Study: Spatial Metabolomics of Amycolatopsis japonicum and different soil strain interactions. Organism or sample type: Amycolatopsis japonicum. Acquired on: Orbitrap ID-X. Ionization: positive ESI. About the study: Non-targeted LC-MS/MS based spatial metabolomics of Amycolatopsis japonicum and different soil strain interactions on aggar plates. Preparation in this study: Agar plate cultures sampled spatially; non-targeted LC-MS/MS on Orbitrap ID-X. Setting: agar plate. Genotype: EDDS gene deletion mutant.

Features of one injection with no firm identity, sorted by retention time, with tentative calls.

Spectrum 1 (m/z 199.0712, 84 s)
very strong: [70.0650 [C4H8N+]; 74.0962]
strong: [107.0601 [C6H7N2+ loss of C2H4O4]; 120.0442 [C7H6NO+ loss of CH5NO3]; 135.0552 [C7H7N2O+ loss of CH2O2 + H2O]; 153.0658 [C7H9N2O2+ loss of CH2O2]; 181.0610 [C8H9N2O3+ loss of H2O]]
medium: [55.0177 [C3H3O+]; 55.0541 [C4H7+]; 56.0492 [C3H6N+]; 67.0541 [C5H7+]; 72.0442 [C3H6NO+]; 72.0807; 81.0447 [C4H5N2+]; 81.0697 [C6H9+]; 86.0598 [C4H8NO+]; 92.0493 [C6H6N+]; 97.0762 [C5H9N2+]; 100.0756 [C5H10NO+ loss of C3HNO3]; 121.0765 [C7H9N2+ loss of CH2O4]; 125.0708 [C6H9N2O+ loss of C2H2O3]; 126.9344; 135.0914; 137.0708 [C7H9N2O+ loss of CH2O3]; 153.1024; 163.0503 [C8H7N2O2+ loss of 2 H2O]; 163.0869; 181.0985]
Annotation: Best ion formula, uncertain: C8H11N2O4+.

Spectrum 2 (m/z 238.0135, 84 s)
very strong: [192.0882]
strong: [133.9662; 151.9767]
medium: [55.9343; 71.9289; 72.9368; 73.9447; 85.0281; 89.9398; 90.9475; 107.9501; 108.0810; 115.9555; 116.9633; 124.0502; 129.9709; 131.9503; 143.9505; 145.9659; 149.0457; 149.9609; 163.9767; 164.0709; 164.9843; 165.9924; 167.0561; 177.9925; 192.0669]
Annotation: Reads as iron adduct ion (FeC6H14O6+).

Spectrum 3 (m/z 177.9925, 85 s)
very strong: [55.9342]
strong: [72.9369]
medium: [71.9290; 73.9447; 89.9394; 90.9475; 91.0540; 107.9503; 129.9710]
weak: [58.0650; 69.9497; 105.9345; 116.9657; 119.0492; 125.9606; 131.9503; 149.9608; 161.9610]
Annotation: Likely inorganic or metal-containing ion.

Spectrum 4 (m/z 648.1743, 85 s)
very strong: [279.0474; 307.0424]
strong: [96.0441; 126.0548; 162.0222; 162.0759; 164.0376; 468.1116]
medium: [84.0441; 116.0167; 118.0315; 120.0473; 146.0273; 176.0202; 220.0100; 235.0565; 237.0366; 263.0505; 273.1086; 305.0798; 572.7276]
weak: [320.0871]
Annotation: By mass alone: 162.0759 C6H12NO4+, 126.0548 C6H8NO2+, 96.0441 C5H6NO+, 84.0441 C4H6NO+.

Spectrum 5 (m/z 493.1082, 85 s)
very strong: [136.0619 [C5H6N5+ protonated adenine]; 162.0410 [C6H4N5O+]; 281.1000 [C8H18N4O5P+]]
medium: [102.0547 [C4H8NO2+]; 120.0655 [C4H10NO3+ (piece *NC(C(=O)O)C(C)O)]; 160.0605 [C6H10NO4+]]
Annotation: Likely N(6)-threonylcarbamoyladenine 5'-monophosphate, CC(O)C(NC(=O)Nc1ncnc2c1ncn2C1OC(COP(=O)(O)O)C(O)C1O)C(=O)O (C15H21N6O11P, [M+H]+).
Candidates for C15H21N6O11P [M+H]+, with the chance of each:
  N(6)-threonylcarbamoyladenine 5'-monophosphate, CC(O)C(NC(=O)Nc1ncnc2c1ncn2C1OC(COP(=O)(O)O)C(O)C1O)C(=O)O 0.77
  none of these 0.23

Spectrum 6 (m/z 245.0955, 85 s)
very strong: [125.0706 [C6H9N2O+]; 181.0971 [C9H13N2O2+ loss of CH4OS]]
strong: [70.0647 [C4H8N+]; 120.0805 [C8H10N+]]
medium: [84.0440 [C4H6NO+]; 98.0597 [C5H8NO+]; 153.1020 [C8H13N2O+ loss of C2H4O2S]; 154.0735; 245.0983]
weak: [74.0597; 102.0546; 153.0653; 170.9139; 188.9243; 214.9396; 227.0851]
Annotation: [M+H]+ of C10H16N2O3S; a weak lead is Cyclo(L-Pro-OMet), C[S+]([O-])CCC1NC(=O)C2CCCN2C1=O or something close to it. Likely class: Carboxylic acids and derivatives.
Candidates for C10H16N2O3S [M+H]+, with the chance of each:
  Cyclo(L-Pro-OMet), C[S+]([O-])CCC1NC(=O)C2CCCN2C1=O 0.55
  none of these 0.45

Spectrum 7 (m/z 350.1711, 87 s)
very strong: [87.0436 [C4H7O2+]; 135.0914 [C8H11N2+]; 221.1285 [C12H17N2O2+]]
medium: [264.1338 [C13H18N3O3+ loss of C4H6O2]; 350.1710 [C17H24N3O5+ precursor]]
weak: [84.0442; 136.0621]
Annotation: Best ion formula, uncertain: C17H24N3O5+. This ion alone may not settle the call.

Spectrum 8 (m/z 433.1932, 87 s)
very strong: [233.1135 [C9H17N2O5+]]
strong: [104.0703 [C4H10NO2+]; 170.0812 [C8H12NO3+]; 304.1507 [C12H22N3O6+]]
medium: [84.0441 [C4H6NO+]; 89.0712 [C3H9N2O+]; 110.0594 [C6H8NO+]; 130.0496 [C5H8NO3+]; 183.0762 [C8H11N2O3+]; 184.0603 [C8H10NO4+]; 187.0871 [C11H11N2O+]; 201.0872 [C8H13N2O4+]; 215.1017 [C9H15N2O4+]; 216.0862 [C9H14NO5+]; 219.0970 [C8H15N2O5+]; 258.1449 [C11H20N3O4+]; 286.1399 [C12H20N3O5+]; 305.3121]
weak: [126.0915 [C7H12NO+]; 155.0803 [C7H11N2O2+]; 209.2428; 250.8069; 424.2987]
Annotation: Best ion formula, uncertain: C17H29N4O9+.
Candidates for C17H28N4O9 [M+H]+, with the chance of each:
  CC(N)C(=O)NC(CCC(=O)O)C(=O)NC(C(=O)NC(CC(=O)O)C(=O)O)C(C)C 0.08
  CC(N)C(=O)NC(CCC(=O)O)C(=O)NC(CCC(=O)NCCCC(=O)O)C(=O)O (in silico) 0.05
  CC(NC(=O)C(N)CCC(=O)O)C(=O)NC(CC(=O)O)C(=O)NC(C(=O)O)C(C)C (in silico) 0.04
  none of these 0.83

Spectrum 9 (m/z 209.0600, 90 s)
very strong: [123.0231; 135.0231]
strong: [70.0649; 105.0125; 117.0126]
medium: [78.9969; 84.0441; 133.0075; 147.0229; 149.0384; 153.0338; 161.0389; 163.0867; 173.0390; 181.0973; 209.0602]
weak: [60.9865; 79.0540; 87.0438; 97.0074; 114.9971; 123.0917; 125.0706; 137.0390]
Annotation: Precursor loses 2 H2O to 173.0390. By mass alone: 84.0441 C4H6NO+, 70.0649 C4H8N+.

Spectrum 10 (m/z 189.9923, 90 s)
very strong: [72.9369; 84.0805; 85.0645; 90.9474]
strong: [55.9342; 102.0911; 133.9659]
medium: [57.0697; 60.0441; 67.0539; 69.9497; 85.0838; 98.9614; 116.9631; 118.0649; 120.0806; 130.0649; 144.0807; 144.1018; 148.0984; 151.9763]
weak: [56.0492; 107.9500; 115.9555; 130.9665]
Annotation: Likely inorganic or metal-containing ion. A better scan would help confirm this.

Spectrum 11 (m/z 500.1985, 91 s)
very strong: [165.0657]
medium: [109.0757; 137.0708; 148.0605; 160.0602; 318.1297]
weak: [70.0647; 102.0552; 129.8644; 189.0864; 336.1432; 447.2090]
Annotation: By mass alone: 160.0602 C6H10NO4+, 148.0605 C5H10NO4+, 137.0708 C7H9N2O+, 109.0757 C6H9N2+. Ranked ion formulas (unconfirmed): C22H35N3O6PS+, score 0.12; C20H30N5O10+, score 0.12.

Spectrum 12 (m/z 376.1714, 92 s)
very strong: [86.0962 [C5H12N+]]
strong: [215.1392 [C10H19N2O3+]]
medium: [84.0442 [C4H6NO+]; 88.0391 [C3H6NO2+]; 102.0548 [C4H8NO2+]; 134.0446 [C4H8NO4+]; 148.0603 [C5H10NO4+]; 183.1130 [C9H15N2O2+]; 197.1283 [C10H17N2O2+]; 243.1345 [C11H19N2O4+]; 245.0771 [C9H13N2O6+]; 263.0872 [C9H15N2O7+]]
weak: [116.0338; 129.0657; 130.0498 [C5H8NO3+]; 152.1066; 170.1177; 181.0611; 201.1232 [C9H17N2O3+]; 227.0676; 229.1193; 240.0553]
Annotation: [M+H]+ of C15H25N3O8; a weak lead is Ile-Glu-Asp, CCC(C)C(N)C(=O)NC(CCC(=O)O)C(=O)NC(CC(=O)O)C(=O)O or something close to it. Likely class: Polypeptides.
Candidates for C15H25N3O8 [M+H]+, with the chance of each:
  Ile-Glu-Asp, CCC(C)C(N)C(=O)NC(CCC(=O)O)C(=O)NC(CC(=O)O)C(=O)O 0.33
  Leu-Glu-Asp, CC(C)CC(N)C(=O)NC(CCC(=O)O)C(=O)NC(CC(=O)O)C(=O)O 0.05
  none of these 0.62

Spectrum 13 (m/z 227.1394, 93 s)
very strong: [86.0597 [C4H8NO+]; 86.0961 [C5H12N+]]
strong: [68.0492 [C4H6N+]; 114.0548 [C5H8NO2+]; 152.9864]
medium: [55.0541 [C4H7+]; 70.0648 [C4H8N+]; 125.0790; 136.1119 [C9H14N+ loss of C2H5NO3]; 140.9863; 153.0739; 153.1384 [C9H17N2+ loss of C2H2O3]; 167.0029; 181.1338 [C10H17N2O+ loss of CH2O2]; 227.1386 [C11H19N2O3+ precursor]]
weak: [69.0695; 72.0443; 80.0492 [C5H6N+]; 84.0439 [C4H6NO+]; 85.0279; 87.0436; 96.0443; 96.9604; 110.0600 [C6H8NO+]; 114.0912; 114.9707; 152.0712; 181.0688]
Annotation: [M+H]+ of C11H18N2O3; a weak lead is cyclo(L-Leu-L-4-Hyp), CC(C)CC1NC(=O)C2CC(O)CN2C1=O or something close to it. Likely class: Carboxylic acids and derivatives.
Candidates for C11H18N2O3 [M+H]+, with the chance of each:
  cyclo(L-Leu-L-4-Hyp), CC(C)CC1NC(=O)C2CC(O)CN2C1=O 0.41
  CC(C)CC1NC(=O)C2C(O)CCN2C1=O 0.26
  CCC(C)C1NC(=O)C2C(O)CCN2C1=O 0.05
  CCC(C)C1NC(=O)C2CCC(O)N2C1=O 0.04
  CC(C)CC1N=C(O)C2CCC(O)N2C1=O 0.03
  none of these 0.21

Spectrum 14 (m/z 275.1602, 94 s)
very strong: [58.0649 [C3H8N+]]
strong: [56.0493 [C3H6N+]; 59.0682; 84.0441 [C4H6NO+]; 85.0475; 102.0547 [C4H8NO2+]; 102.0910 [C5H12NO+]; 103.0945; 148.0967 [C6H14NO3+]; 149.1001]
medium: [57.0527; 74.0598 [C3H8NO+]; 75.0631; 90.9475; 103.0581; 130.0499 [C5H8NO3+]; 131.0531; 151.9766; 159.9816; 163.9764; 171.0842]
weak: [72.9369; 74.0233 [C2H4NO2+]; 103.0516; 133.9658; 169.0691; 170.0811 [C8H12NO3+]; 204.9805]
Annotation: Best ion formula, uncertain: C12H23N2O5+.

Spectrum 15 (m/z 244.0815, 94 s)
very strong: [98.0598 [C5H8NO+]; 138.0549 [C7H8NO2+]]
strong: [152.0704 [C8H10NO2+ loss of C2H4O4]; 180.0657 [C9H10NO3+ loss of CH2O2 + H2O]]
medium: [55.0177 [C3H3O+]; 56.0493 [C3H6N+]; 70.0648 [C4H8N+]; 71.0488 [C4H7O+]; 82.0649 [C5H8N+]; 84.0441 [C4H6NO+]; 101.0231 [C4H5O3+]; 110.0600 [C6H8NO+]; 116.0704 [C5H10NO2+]; 144.0653 [C6H10NO3+]; 156.0653 [C7H10NO3+ loss of C3H4O3]]
weak: [57.0334; 67.0542; 85.0280; 96.0440; 99.0438 [C5H7O2+]; 124.0754 [C7H10NO+]; 128.0703 [C6H10NO2+]; 134.0591; 170.9138; 187.9169; 188.9247; 198.0761 [C9H12NO4+ loss of CH2O2]; 213.9327]
Annotation: Tentatively 2-(3-carboxypropanoylamino)hexanedioic acid, O=C(O)CCCC(NC(=O)CCC(=O)O)C(=O)O (C10H15NO7, [M+H-H2O]+). Likely class: Carboxylic acids and derivatives.
Candidates, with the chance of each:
  2-(3-carboxypropanoylamino)hexanedioic acid, O=C(O)CCCC(NC(=O)CCC(=O)O)C(=O)O as [M+H-H2O]+ 0.60
  2-(2,5-dioxopyrrolidin-1-yl)hexanedioic acid, O=C(O)CCCC(C(=O)O)N1C(=O)CCC1=O as [M+H]+ 0.04
  none of these 0.36

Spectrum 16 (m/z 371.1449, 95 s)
very strong: [111.0915 [C6H11N2+]; 241.1189 [C11H17N2O4+]; 371.1456 [C16H23N2O8+ precursor]]
strong: [85.0281 [C4H5O2+]]
medium: [70.0650 [C4H8N+]; 73.0468; 84.0441 [C4H6NO+]; 108.1076; 111.0433 [C6H7O2+]; 129.0542 [C6H9O3+]; 135.0439 [C8H7O2+]; 223.1084; 224.0921 [C11H14NO4+]; 353.1344 [C16H21N2O7+ loss of H2O]]
Annotation: Best ion formula, uncertain: C16H23N2O8+.

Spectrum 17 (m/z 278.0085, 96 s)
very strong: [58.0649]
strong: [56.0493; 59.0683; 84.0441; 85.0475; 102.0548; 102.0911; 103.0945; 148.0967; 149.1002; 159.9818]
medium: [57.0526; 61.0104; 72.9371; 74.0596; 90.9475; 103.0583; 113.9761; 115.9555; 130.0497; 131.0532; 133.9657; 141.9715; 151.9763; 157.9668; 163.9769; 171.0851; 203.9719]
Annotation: Likely inorganic or metal-containing ion. A better scan would help confirm this.

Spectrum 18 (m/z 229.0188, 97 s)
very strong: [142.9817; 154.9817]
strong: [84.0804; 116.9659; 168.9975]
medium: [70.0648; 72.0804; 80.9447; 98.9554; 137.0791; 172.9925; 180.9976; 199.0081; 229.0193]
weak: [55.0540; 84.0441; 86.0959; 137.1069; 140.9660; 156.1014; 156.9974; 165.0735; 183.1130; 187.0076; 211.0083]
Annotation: Precursor loses CH2O to 199.0081, C2H4O2 to 168.9975.

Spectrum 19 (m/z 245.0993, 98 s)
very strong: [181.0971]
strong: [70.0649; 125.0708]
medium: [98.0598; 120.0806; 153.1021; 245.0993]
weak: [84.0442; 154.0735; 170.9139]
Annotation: By mass alone: 153.1021 C8H13N2O+, 125.0708 C6H9N2O+, 120.0806 C8H10N+, 98.0598 C5H8NO+, 70.0649 C4H8N+.
